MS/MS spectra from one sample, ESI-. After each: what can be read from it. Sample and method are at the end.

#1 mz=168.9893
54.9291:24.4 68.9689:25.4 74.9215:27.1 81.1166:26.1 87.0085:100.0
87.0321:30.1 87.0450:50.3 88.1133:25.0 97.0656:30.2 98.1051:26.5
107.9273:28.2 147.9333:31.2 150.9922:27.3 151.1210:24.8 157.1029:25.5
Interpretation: Unassigned. tR 6.1 min. CE 25.

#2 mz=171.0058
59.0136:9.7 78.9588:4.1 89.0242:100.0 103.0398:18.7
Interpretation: No confident match or formula. tR 6.0 min. CE 25.

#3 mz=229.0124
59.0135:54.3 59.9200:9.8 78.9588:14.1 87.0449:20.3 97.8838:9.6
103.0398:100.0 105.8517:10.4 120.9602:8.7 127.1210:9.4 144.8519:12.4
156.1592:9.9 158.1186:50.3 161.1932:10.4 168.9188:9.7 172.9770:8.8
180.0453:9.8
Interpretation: Likely formula C5H11O8P ([M-H]-, ion C5H10O8P-). A better scan would help confirm this. tR 6.1 min. CE 30.
Peaks:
  103.0398 = C4H7O3-
  87.0449 = C4H7O2-
  78.9588 = O3P-
  59.0135 = C2H3O2-
Possible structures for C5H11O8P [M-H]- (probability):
  0.16 ribose 1-phosphate, O=P(O)(O)OC1OC(CO)C(O)C1O
  0.07 O=C(CO)C(O)(CO)COP(=O)(O)O
  0.07 Ribose 5-phosphate, O=P(O)(O)OCC1OC(O)C(O)C1O
  0.04 Ribulose 5-phosphate, O=C(CO)C(O)C(O)COP(=O)(O)O
  0.03 O=P(O)(O)OC1C(O)OCC(O)C1O
  0.63 not listed

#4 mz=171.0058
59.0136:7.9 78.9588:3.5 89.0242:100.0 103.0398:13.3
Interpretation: Unassigned. tR 6.1 min. CE 25.

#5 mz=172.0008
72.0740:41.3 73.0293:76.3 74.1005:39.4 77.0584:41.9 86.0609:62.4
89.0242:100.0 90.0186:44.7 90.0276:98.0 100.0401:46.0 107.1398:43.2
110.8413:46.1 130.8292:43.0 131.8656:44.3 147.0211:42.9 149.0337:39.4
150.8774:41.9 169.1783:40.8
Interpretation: Likely inorganic or metal-containing ion. A better scan would help confirm this. tR 6.1 min. CE 25.

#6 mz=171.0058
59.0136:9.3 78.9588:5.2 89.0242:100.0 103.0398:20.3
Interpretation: Not annotated. tR 6.0 min. CE 25.

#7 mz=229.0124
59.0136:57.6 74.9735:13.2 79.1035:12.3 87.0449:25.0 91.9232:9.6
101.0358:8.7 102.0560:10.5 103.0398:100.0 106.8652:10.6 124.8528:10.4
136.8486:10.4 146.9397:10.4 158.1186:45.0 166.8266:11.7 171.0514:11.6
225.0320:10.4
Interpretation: Likely formula C5H11O8P ([M-H]-, ion C5H10O8P-). A better scan would help confirm this. tR 6.0 min. CE 30.
Peaks:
  103.0398 = C4H7O3-
  87.0449 = C4H7O2-
  59.0136 = C2H3O2-
Possible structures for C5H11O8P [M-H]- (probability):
  0.26 ribose 1-phosphate, O=P(O)(O)OC1OC(CO)C(O)C1O
  0.07 beta-Arabinose 1-phosphate, O=P(O)(O)OC1OCC(O)C(O)C1O
  0.07 Ribose 5-phosphate, O=P(O)(O)OCC1OC(O)C(O)C1O
  0.04 Ribulose 5-phosphate, O=C(CO)C(O)C(O)COP(=O)(O)O
  0.56 not listed

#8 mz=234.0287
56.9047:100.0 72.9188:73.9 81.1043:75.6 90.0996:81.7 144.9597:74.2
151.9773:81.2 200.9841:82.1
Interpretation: Likely inorganic or metal-containing ion. tR 6.0 min. CE 30.

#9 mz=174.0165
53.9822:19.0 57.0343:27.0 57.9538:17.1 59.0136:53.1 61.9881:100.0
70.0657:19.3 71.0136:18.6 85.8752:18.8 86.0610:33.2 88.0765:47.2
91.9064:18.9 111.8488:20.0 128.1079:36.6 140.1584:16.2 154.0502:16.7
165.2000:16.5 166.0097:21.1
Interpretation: Not annotated. tR 6.0 min. CE 25.

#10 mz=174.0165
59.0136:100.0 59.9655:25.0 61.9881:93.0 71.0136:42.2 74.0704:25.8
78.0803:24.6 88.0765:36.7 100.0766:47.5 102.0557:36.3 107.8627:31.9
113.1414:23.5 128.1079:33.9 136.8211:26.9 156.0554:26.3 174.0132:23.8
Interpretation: Unknown. tR 6.1 min. CE 25.

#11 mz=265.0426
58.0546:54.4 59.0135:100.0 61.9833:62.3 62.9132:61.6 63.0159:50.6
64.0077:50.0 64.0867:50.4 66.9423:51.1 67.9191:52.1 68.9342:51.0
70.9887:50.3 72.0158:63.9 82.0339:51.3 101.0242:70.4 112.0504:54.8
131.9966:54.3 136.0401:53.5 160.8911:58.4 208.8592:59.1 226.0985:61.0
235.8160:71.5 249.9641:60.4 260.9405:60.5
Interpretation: Likely inorganic or metal-containing ion. A better scan would help confirm this. tR 6.0 min. CE 20.

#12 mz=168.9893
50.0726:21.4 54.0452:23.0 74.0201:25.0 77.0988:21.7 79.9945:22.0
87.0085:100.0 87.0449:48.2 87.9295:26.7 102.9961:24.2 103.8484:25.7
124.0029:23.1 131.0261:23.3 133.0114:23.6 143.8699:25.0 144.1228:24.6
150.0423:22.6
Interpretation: Precursor loses HCl to 133.0114. tR 6.0 min. CE 25.

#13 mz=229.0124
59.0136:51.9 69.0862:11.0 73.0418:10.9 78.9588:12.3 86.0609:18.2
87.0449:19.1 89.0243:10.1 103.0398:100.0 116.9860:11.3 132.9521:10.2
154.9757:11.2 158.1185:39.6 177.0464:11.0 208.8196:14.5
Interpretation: Tentative composition C5H10O8P-. A better scan would help confirm this. tR 6.0 min. CE 30.
Peaks:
  154.9757 = C2H4O6P- loss of C3H6O2
  103.0398 = C4H7O3-
  89.0243 = C3H5O3-
  87.0449 = C4H7O2-
  78.9588 = O3P-
  59.0136 = C2H3O2-

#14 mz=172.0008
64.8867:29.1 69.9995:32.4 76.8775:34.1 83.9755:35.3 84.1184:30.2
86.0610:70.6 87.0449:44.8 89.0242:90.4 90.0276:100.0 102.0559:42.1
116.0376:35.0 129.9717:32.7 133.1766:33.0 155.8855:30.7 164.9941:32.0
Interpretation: Likely inorganic or metal-containing ion. A better scan would help confirm this. tR 6.0 min. CE 25.

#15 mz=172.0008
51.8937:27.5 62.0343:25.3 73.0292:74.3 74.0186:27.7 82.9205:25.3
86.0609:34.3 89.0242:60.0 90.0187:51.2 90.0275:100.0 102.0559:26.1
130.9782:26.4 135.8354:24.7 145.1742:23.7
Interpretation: Likely inorganic or metal-containing ion. A better scan would help confirm this. tR 6.0 min. CE 25.

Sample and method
Mass spectrometer: Thermo Scientific Orbitrap Fusion
Run type: blank
Title: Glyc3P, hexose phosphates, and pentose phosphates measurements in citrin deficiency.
